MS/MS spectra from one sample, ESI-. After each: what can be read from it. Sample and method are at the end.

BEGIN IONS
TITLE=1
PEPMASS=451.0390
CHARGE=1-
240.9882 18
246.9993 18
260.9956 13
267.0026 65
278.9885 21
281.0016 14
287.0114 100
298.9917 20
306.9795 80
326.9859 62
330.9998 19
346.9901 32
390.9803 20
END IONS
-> Tentative formulas, best first: C17H15N4O7S2-, score 0.18. tR 13.1 min. Collision energy 30.

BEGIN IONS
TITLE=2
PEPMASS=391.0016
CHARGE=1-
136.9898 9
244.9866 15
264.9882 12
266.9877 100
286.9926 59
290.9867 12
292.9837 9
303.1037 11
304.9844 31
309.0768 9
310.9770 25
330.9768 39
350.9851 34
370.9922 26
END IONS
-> Neutral losses: HF to 370.9922, C2H4O2 to 330.9768. tR 13.7 min. Collision energy 30.

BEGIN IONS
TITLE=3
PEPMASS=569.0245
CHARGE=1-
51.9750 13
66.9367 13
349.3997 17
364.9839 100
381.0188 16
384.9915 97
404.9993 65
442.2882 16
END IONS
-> Tentative formulas, best first: C22H19O14P2-, score 0.31. tR 13.9 min. Collision energy 30.

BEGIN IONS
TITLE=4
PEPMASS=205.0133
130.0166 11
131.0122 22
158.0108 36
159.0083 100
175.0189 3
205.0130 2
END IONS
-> Tentative composition C10H5O5-. Another ion of the same compound would help confirm this. tR 12.5 min. Collision energy 30.

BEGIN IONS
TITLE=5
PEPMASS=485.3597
225.1508 7
242.1774 100 C16H22N2-•
243.1781 10
272.9963 4
280.2970 3
290.9867 3
300.9926 4
316.9817 6
318.9824 4
320.9966 6
340.9874 13
341.1427 3
360.9920 6
380.9976 4
END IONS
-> Tentative composition C26H49N2O6-. Another ion of the same compound would help confirm this. tR 12.9 min. Collision energy 30.

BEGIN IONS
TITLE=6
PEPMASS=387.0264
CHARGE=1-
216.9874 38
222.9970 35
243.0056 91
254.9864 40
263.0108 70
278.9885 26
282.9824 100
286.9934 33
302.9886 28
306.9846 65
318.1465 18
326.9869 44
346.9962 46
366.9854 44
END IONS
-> Tentative formulas, best first: C15H10F3N2O5S-, score 0.12. tR 13.1 min. Collision energy 30.

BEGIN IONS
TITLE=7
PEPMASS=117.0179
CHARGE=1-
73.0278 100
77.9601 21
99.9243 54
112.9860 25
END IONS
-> Reads as inorganic or metal-containing ion. tR 11.6 min. Collision energy 30.

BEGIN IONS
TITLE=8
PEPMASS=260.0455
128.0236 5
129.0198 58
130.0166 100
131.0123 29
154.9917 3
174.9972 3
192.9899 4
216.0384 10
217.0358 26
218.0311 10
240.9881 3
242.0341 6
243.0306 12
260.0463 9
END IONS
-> No confident match or formula. tR 12.1 min. Collision energy 30.

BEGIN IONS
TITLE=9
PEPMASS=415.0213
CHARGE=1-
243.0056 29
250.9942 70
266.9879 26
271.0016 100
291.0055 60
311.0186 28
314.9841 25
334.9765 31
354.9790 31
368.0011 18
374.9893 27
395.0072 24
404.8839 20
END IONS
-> Tentative formulas, best first: C16H10F3N2O6S-, score 0.19. tR 12.3 min. Collision energy 30.

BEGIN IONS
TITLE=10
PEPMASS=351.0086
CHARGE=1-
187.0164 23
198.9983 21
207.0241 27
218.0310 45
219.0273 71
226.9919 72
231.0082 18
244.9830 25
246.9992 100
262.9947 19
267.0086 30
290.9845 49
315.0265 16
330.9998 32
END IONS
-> Neutral losses: HF to 330.9998, C2H4O2 to 290.9845. tR 11.9 min. Collision energy 30.

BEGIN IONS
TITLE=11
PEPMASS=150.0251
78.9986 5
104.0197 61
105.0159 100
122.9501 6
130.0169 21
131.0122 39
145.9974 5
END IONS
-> Neutral losses: HF to 130.0169, CH2O2 to 104.0197. tR 13.3 min. Collision energy 30.

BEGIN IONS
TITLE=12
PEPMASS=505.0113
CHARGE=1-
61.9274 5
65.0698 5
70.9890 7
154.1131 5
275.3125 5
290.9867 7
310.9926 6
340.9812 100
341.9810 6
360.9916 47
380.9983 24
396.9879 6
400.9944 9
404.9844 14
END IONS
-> Reads as inorganic or metal-containing ion. A better scan would help confirm this. tR 13.6 min. Collision energy 30.

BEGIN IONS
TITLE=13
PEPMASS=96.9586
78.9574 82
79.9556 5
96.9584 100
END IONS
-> Reads as inorganic or metal-containing ion. tR 13.3 min. Collision energy 30.

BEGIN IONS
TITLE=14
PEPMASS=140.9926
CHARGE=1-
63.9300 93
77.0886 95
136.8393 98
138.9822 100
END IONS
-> Reads as inorganic or metal-containing ion. tR 12.0 min. Collision energy 30.

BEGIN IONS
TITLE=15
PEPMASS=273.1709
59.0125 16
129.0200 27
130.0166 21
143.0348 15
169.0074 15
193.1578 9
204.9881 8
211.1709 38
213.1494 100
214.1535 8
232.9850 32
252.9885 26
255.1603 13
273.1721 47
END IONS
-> Ion formula C14H25O5-; adduct and structure open. tR 13.1 min. Collision energy 30.

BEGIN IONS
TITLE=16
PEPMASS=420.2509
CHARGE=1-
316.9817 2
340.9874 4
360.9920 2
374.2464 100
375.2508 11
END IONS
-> Ion formula C22H34N3O5-; adduct and structure open. A better scan would help confirm this. tR 13.1 min. Collision energy 30.

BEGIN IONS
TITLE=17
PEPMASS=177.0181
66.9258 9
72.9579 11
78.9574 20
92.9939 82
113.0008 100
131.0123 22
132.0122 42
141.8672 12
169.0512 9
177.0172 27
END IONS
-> Neutral losses: CH2O2 to 131.0123, CH2O2 + H2O to 113.0008. tR 12.2 min. Collision energy 30.

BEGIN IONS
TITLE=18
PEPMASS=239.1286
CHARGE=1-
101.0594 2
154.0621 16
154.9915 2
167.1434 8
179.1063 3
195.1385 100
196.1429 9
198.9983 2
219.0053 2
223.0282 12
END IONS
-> Ion formula C13H19O4-; adduct and structure open. A better scan would help confirm this. tR 13.5 min. Collision energy 30.

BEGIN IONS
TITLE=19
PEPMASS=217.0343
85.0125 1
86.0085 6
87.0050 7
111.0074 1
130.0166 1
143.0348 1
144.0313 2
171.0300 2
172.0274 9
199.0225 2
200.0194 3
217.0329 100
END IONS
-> Neutral losses: H2O to 199.0225. tR 14.5 min. Collision energy 30.

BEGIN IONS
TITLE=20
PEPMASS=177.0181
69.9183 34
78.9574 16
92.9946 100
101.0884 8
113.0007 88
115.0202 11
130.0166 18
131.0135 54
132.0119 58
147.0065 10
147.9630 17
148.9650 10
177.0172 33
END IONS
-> Neutral losses: CH2O to 147.0065, CH2O2 + H2O to 113.0007. tR 13.6 min. Collision energy 30.

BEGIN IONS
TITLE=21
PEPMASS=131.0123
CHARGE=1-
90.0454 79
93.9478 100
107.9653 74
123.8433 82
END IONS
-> Reads as inorganic or metal-containing ion. tR 13.1 min. Collision energy 30.

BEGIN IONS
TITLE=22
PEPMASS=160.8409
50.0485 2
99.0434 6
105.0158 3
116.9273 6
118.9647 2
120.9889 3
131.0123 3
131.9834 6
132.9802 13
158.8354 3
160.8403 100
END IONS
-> Reads as inorganic or metal-containing ion. A better scan would help confirm this. tR 13.2 min. Collision energy 30.

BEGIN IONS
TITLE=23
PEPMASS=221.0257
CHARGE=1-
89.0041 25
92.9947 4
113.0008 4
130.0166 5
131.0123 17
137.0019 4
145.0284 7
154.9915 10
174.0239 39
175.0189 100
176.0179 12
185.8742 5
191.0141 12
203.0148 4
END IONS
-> Neutral losses: CH2O to 191.0141, CH2O2 to 175.0189. tR 13.8 min. Collision energy 30.

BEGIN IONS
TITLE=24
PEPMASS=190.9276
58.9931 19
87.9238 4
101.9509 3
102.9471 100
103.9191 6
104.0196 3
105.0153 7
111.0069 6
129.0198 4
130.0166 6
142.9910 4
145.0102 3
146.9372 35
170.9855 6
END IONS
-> Reads as inorganic or metal-containing ion. tR 13.8 min. Collision energy 30.

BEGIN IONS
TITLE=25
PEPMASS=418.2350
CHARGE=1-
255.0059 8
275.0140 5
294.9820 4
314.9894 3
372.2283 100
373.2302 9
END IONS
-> Tentative formulas, best first: C20H37NO6P-, score 0.11. tR 11.9 min. Collision energy 30.

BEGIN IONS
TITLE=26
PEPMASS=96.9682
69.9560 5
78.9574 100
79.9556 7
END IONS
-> Reads as inorganic or metal-containing ion. tR 13.5 min. Collision energy 30.

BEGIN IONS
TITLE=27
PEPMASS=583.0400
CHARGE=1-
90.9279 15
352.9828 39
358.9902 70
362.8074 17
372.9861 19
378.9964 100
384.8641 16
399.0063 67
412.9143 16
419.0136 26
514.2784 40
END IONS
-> Tentative formulas, best first: C23H21O14P2-, score 0.50. The first would be C23H22O14P2 as [M-H]-. Under C23H21O14P2-: fragments: 419.0136 C18H12O10P-, 378.9964 C12H13O10P2-, 358.9902 C9H13O11P2-. tR 14.3 min. Collision energy 30.

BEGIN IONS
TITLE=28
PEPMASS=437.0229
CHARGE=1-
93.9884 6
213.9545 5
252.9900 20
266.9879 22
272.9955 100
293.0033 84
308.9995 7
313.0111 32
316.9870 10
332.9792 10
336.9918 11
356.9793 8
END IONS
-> Tentative formulas, best first: C16H13N4O7S2-, score 0.19. tR 12.3 min. Collision energy 30.

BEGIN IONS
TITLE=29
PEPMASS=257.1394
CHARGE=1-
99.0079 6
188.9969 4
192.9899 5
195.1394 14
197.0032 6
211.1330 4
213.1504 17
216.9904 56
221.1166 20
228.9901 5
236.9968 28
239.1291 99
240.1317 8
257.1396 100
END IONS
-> Neutral losses: 2 H2O to 221.1166. tR 11.3 min. Collision energy 30.

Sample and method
Organism: Homo sapiens
Instrument: Agilent 6545 QTOF
Sample: extract: 80% methanol; material: breast cancer cells; genotype: KDM2B knockdown (shKDM2B); strain: MDA-MB-231; chromatography: Reversed phase; Agilent InfityLab Poroshell 120 SB-C18 (100 x 2.1mm, 2.7um)
Dataset: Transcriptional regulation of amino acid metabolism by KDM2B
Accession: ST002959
